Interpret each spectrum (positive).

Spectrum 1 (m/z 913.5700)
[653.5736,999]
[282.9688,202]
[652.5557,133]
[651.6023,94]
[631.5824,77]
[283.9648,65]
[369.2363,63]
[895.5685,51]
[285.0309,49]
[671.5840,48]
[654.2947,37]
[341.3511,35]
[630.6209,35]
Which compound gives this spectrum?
A weak lead: PI 40:5, C49H85O13P, [M+H]+. This scan alone may not settle the call. (p = 0.66). Retention 27.5 min.
Fragment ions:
  369.2363 C17H38O6P+
  631.5824 C38H79O6+
  651.6023 C45H79O2+

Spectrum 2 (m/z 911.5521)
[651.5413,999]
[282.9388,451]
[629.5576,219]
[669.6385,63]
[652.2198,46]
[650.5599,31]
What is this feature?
Probably PI 38:3, C47H85O13P, as [M+Na]+. This scan alone may not settle the call. (p = 0.74). Retention 27.1 min.

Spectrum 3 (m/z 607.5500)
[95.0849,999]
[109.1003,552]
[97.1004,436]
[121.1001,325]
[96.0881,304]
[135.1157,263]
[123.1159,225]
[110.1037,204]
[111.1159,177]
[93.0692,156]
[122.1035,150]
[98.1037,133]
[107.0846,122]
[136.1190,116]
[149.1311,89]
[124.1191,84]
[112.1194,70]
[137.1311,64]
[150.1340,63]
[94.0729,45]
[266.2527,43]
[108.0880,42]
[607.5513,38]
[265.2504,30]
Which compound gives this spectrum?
Tentative composition C39H73O4+. What was isolated is the M+2 isotope of that ion. (p = 0.50). Retention 28.2 min.

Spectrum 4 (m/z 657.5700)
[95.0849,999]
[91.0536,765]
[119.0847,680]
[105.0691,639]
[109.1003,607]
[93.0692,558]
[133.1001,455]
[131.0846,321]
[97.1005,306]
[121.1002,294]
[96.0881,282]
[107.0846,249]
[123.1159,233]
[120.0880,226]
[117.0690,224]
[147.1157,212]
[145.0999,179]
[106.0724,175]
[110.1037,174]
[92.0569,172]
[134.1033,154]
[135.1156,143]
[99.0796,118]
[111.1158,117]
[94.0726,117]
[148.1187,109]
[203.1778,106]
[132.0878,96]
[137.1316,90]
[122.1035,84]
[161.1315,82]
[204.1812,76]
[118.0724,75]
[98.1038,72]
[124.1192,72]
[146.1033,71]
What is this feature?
Low-mass fragments fit 161.1315 C12H17+, 147.1157 C11H15+, 145.0999 C11H13+, 137.1316 C10H17+, 135.1156 C10H15+, 133.1001 C10H13+, 131.0846 C10H11+, 123.1159 C9H15+, 121.1002 C9H13+, 119.0847 C9H11+, 117.0690 C9H9+, 111.1158 C8H15+, 109.1003 C8H13+, 107.0846 C8H11+, 105.0691 C8H9+, 99.0796 C6H11O+, 97.1005 C7H13+, 95.0849 C7H11+, 93.0692 C7H9+, 91.0536 C7H7+. Possible markers: 91.0536 (benzyl or tropylium). Formula candidates: C38H77N2O6+ (92% of fragment height). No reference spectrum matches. Retention 27.9 min.

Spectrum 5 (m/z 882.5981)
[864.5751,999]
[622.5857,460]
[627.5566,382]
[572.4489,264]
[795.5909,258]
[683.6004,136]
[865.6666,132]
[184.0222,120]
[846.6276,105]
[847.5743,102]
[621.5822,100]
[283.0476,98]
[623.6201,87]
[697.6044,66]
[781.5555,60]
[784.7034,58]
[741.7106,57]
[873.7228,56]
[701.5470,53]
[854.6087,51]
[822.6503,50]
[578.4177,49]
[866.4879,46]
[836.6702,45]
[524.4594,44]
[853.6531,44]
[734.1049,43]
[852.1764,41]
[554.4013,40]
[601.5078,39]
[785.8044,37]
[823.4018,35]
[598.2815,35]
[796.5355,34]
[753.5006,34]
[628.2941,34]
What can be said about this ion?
Tentative composition C45H89NO13P+. This ion alone may not settle the call. (p = 0.74). Retention 28.0 min.
Fragment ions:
  184.0222 C7H6NO5+
  554.4013 C31H56NO7+
  572.4489 C32H62NO7+
  622.5857 C43H76NO+

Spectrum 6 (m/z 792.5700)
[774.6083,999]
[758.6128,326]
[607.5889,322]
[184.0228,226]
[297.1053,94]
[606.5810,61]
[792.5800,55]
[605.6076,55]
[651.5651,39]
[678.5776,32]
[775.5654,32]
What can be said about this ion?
Tentative composition C42H83NO10P+. This scan alone may not settle the call. Much of the strong signal is not assigned to this ion. Retention 27.9 min.

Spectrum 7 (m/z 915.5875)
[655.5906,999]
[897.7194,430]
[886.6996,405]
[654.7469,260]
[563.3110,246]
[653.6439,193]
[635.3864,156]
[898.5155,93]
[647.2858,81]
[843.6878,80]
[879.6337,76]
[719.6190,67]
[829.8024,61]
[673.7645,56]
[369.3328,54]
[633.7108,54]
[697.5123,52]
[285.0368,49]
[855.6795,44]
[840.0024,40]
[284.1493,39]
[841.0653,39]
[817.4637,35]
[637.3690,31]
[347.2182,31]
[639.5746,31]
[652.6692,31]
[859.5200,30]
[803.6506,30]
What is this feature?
Tentative composition C49H88O13P+. This scan alone may not settle the call. Retention 27.1 min.

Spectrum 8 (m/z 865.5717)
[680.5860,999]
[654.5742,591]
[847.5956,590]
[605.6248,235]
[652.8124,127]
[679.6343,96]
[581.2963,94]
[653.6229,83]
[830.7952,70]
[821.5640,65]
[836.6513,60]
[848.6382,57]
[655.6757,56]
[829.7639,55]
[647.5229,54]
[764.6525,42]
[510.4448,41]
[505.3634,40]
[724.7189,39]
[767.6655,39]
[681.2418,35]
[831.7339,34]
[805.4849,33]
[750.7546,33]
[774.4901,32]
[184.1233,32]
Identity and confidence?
Tentative composition C45H86O13P+. This ion alone may not settle the call. Retention 28.1 min.

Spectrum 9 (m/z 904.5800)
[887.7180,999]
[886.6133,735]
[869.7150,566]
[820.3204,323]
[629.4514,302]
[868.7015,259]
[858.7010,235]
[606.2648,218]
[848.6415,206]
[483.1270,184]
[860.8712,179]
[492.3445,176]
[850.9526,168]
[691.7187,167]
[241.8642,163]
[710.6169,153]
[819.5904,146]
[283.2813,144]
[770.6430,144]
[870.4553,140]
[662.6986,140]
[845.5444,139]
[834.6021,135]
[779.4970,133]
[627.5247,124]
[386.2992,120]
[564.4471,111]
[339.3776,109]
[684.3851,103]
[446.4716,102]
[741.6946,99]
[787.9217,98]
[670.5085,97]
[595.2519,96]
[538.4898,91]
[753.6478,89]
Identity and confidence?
Tentative composition C47H87NO13P+. This scan alone may not settle the call. Much of the strong signal is not assigned to this ion. Retention 27.6 min.

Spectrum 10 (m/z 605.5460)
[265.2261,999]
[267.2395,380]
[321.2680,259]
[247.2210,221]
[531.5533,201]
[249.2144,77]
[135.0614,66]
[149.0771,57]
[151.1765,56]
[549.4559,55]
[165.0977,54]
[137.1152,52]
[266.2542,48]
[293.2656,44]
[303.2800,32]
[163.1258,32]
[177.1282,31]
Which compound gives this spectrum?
Tentative composition C39H73O4+. Retention 28.1 min.

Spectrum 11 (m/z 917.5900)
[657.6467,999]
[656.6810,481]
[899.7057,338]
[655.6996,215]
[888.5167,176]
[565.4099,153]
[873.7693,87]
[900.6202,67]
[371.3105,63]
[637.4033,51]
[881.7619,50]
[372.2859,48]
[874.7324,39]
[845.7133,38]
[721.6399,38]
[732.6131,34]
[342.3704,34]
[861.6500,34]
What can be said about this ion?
Tentative composition C49H88O13P+. What was isolated is the M+2 isotope of that ion. Retention 28.1 min.

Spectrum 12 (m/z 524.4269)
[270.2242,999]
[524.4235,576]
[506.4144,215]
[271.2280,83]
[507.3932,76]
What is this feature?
Tentative composition C31H58NO5+. This scan alone may not settle the call. Retention 28.0 min.

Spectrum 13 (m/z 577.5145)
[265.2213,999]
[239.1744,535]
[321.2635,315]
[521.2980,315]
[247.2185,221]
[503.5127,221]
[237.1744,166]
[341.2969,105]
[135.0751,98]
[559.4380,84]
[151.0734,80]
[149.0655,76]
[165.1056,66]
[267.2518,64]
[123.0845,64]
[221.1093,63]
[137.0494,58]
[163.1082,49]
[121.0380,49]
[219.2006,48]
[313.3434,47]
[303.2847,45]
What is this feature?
Ion formula C37H69O4+; adduct and structure open. This scan alone may not settle the call. Retention 27.7 min.

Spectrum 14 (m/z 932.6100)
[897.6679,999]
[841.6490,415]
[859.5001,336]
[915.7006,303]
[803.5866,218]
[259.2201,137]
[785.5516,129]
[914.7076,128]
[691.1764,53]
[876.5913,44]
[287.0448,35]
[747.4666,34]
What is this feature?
Tentative composition C49H91NO13P+. This scan alone may not settle the call. Much of the strong signal is not assigned to this ion. Retention 27.8 min.

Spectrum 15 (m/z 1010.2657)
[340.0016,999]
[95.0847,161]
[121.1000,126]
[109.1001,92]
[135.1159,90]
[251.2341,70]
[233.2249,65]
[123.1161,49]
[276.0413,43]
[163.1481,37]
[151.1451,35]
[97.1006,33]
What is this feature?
Low-mass fragments fit 135.1159 C10H15+, 121.1000 C9H13+, 109.1001 C8H13+, 95.0847 C7H11+. Formula: undetermined. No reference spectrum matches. Retention 27.7 min.

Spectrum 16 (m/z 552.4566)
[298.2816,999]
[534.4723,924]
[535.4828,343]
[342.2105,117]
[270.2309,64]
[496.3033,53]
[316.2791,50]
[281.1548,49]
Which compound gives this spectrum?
Tentative composition C33H62NO5+. This scan alone may not settle the call. Retention 28.1 min.

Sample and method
Organism or sample type: Homo sapiens
MS platform: LTQ Orbitrap Velos
Preparation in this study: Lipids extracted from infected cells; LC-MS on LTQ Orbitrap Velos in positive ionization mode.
Sample metadata: treatment: icSARS-CoV infection; time: 24 h post-infection; material: cells; method: lipidomics, positive ionization, LTQ Orbitrap Velos; strain: 2B4; dose: MOI 5
Study: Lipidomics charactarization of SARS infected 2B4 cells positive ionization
Tags: proteomics
MassIVE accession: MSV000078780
